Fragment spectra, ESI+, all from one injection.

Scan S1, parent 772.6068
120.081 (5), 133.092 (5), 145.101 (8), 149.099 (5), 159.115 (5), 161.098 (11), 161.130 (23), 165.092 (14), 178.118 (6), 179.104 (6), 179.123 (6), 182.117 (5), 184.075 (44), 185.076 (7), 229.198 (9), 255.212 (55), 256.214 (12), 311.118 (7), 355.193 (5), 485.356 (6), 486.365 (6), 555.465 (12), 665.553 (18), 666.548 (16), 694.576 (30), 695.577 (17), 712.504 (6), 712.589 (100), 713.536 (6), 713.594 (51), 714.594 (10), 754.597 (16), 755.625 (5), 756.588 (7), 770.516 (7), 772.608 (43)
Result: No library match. No formula scored well. By mass alone: 145.101 C11H13+. RT = 12.1 min

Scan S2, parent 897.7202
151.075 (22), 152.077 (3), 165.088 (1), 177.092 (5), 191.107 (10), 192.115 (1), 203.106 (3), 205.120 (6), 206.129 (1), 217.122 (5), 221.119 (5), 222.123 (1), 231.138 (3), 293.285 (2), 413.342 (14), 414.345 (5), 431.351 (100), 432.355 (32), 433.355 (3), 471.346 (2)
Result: Best ion formula, uncertain: C56H97O8+. RT = 10.0 min.
Peak assignments: 151.075 = C9H11O2+; 191.107 = C12H15O2+; 217.122 = C14H17O2+; 431.351 = C28H47O3+

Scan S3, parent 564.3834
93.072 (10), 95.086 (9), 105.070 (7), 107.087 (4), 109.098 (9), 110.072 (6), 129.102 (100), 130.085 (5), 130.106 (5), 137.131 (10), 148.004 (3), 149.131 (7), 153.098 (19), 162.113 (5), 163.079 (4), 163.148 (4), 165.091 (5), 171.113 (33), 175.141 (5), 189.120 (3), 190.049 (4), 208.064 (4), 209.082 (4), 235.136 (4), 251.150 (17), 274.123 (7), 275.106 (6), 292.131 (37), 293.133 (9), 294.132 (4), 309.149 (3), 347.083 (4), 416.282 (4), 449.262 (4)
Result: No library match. No formula scored well. By mass alone: 129.102 C6H13N2O+, 105.070 C8H9+, 95.086 C7H11+. RT = 6.7 min

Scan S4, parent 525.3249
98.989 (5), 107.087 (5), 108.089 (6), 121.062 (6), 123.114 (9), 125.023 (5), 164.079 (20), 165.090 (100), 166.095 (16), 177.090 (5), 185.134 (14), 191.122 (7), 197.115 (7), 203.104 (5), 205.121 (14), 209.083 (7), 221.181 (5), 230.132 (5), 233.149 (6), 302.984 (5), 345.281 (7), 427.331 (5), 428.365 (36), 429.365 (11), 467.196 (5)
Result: Best ion formula, uncertain: C29H49O6S+. Class: Prenol lipids. RT = 10.2 min.
Peak assignments: 98.989 = C4H3OS+; 125.023 = C6H5O3+; 165.090 = C10H13O2+; 177.090 = C11H13O2+; 185.134 = C11H21S+; 205.121 = C13H17O2+; 209.083 = C8H17O4S+; 345.281 = C20H41O2S+; 428.365 = C29H48O2+•

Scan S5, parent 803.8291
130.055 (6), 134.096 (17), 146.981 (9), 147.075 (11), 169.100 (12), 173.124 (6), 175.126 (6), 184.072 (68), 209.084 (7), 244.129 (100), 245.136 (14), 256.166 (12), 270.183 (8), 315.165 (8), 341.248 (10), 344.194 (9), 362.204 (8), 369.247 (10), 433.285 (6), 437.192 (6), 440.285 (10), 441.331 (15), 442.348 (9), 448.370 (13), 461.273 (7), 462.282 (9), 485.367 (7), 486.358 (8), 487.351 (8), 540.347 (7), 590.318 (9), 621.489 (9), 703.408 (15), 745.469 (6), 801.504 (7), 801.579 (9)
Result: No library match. No formula scored well. By mass alone: 147.075 C5H11N2O3+, 134.096 C9H12N+. RT = 12.1 min

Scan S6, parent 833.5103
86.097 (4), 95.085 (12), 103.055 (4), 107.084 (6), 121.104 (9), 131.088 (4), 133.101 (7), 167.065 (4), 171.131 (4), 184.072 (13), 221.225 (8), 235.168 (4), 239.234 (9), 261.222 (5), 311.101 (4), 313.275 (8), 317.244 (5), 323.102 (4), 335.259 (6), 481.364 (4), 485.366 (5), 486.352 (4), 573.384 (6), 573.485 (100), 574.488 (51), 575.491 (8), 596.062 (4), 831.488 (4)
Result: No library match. No formula scored well. By mass alone: 133.101 C10H13+, 95.085 C7H11+. RT = 9.8 min

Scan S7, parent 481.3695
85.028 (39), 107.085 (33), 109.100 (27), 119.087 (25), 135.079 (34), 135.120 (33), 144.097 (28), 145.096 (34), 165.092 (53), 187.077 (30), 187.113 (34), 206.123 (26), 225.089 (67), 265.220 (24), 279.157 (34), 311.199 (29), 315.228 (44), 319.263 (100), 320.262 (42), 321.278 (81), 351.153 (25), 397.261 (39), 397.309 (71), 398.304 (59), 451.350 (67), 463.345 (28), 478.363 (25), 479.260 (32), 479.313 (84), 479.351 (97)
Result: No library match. No formula scored well. By mass alone: 145.096 C6H13N2O2+, 109.100 C8H13+, 107.085 C8H11+, 85.028 C4H5O2+. RT = 10.4 min

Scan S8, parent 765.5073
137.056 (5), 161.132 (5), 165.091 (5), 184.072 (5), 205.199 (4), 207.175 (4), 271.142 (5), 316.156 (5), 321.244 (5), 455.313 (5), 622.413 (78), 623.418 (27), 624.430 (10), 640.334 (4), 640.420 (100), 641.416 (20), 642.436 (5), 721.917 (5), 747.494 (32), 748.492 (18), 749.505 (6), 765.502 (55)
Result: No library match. No formula scored well. Precursor loses H2O to 747.494. By mass alone: 161.132 C12H17+. RT = 9.8 min

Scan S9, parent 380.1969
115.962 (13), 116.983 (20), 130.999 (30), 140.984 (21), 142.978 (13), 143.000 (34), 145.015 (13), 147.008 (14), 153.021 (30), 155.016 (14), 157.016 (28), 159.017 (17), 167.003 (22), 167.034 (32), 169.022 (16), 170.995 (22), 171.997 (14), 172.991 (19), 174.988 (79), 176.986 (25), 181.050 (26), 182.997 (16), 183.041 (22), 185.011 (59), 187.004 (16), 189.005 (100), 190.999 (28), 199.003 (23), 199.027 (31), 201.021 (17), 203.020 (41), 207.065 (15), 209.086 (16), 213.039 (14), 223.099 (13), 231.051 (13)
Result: Reads as metal adduct ion. RT = 12.0 min

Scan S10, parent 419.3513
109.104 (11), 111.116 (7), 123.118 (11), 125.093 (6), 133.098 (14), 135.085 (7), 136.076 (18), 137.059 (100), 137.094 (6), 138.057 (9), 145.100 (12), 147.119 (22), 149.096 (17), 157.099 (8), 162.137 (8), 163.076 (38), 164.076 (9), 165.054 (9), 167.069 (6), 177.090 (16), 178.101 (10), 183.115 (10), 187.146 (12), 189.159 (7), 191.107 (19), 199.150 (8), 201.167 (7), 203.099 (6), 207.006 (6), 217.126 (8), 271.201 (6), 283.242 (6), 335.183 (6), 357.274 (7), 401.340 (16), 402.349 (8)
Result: Best ion formula, uncertain: C27H47O3+. RT = 9.7 min.
Peak assignments: 111.116 = C8H15+; 137.059 = C8H9O2+; 145.100 = C11H13+; 149.096 = C10H13O+; 163.076 = C10H11O2+; 165.054 = C9H9O3+; 177.090 = C11H13O2+; 191.107 = C12H15O2+; 401.340 = C27H45O2+ (H2O lost)
Ranked candidates for C27H46O3 [M+H]+: Cc1cc(O)cc2c1OC(C)(CCCC(C)CCCC(C)CCCC(C)CO)CC2: 0.15; none of these: 0.85

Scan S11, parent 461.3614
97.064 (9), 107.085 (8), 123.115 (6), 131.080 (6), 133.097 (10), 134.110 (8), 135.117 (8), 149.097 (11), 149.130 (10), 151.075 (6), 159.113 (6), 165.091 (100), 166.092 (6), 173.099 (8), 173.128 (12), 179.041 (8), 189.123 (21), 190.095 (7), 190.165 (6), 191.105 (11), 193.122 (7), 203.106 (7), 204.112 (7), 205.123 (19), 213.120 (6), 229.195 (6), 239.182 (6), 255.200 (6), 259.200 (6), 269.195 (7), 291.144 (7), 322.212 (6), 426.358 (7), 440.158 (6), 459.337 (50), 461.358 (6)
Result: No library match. No formula scored well. By mass alone: 159.113 C7H15N2O2+, 133.097 C5H13N2O2+, 131.080 C5H11N2O2+, 107.085 C8H11+. RT = 7.2 min

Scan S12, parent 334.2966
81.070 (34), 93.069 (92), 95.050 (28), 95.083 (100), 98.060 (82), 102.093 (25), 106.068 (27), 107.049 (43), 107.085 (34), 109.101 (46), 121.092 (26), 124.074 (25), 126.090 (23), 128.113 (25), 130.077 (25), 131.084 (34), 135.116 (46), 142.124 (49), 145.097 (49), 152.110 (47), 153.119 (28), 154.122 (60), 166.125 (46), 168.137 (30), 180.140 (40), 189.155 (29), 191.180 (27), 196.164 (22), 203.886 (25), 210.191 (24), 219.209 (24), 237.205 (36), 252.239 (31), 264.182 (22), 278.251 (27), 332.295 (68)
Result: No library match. No formula scored well. By mass alone: 109.101 C8H13+, 107.085 C8H11+, 98.060 C5H8NO+, 93.069 C7H9+, 81.070 C6H9+. RT = 12.4 min

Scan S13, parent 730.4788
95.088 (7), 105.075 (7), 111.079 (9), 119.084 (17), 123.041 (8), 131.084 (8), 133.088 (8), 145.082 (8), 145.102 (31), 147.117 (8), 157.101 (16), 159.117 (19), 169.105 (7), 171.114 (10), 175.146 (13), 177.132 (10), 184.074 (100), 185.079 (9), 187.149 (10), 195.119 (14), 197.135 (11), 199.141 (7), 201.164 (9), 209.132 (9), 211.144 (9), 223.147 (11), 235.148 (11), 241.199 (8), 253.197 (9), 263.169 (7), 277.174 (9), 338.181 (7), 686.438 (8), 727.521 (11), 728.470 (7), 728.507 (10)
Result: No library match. No formula scored well. By mass alone: 159.117 C12H15+, 157.101 C12H13+. RT = 12.0 min

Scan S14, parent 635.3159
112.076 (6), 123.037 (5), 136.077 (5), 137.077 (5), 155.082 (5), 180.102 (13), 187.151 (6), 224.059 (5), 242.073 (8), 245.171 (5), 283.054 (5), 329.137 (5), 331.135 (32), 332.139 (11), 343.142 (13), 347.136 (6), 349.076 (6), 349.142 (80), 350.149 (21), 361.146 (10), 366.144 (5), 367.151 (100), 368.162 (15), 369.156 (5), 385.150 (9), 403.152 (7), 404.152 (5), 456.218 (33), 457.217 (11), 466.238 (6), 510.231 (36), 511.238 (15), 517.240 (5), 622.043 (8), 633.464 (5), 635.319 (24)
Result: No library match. No formula scored well. By mass alone: 155.082 C7H11N2O2+, 112.076 C6H10NO+. RT = 5.5 min

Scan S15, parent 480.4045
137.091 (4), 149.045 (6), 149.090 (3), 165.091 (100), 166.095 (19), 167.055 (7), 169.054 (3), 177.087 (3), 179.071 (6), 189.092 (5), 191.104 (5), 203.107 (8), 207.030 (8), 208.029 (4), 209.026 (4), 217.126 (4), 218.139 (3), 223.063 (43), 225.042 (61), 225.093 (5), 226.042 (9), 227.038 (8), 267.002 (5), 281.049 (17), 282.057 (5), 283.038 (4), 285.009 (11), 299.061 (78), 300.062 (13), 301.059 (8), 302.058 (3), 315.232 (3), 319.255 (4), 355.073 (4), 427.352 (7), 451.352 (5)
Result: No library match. No formula scored well. By mass alone: 165.091 C10H13O2+, 149.045 C6H5N4O+. RT = 10.5 min

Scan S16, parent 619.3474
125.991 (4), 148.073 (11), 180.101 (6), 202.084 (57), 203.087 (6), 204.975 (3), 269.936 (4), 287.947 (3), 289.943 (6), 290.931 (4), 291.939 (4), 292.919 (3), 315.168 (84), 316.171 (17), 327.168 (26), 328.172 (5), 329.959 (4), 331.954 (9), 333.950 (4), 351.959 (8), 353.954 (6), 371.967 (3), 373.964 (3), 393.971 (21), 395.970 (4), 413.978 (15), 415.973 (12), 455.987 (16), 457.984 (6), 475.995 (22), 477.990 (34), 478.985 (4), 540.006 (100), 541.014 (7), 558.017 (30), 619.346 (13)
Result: Best ion formula, uncertain: C33H48N4NaO6+. This spectrum alone may not be enough to confirm it. Much of the strong signal is not assigned to this ion. RT = 5.5 min

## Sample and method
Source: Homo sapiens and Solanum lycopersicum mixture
Acquired on: maXis
Run details: material: mixture of human serum (NIST SRM 1950), human fecal extracts and tomato seedling extract; serum percent: 0; extract: 70/30 methanol/water, SPE Oasis HLB
Study: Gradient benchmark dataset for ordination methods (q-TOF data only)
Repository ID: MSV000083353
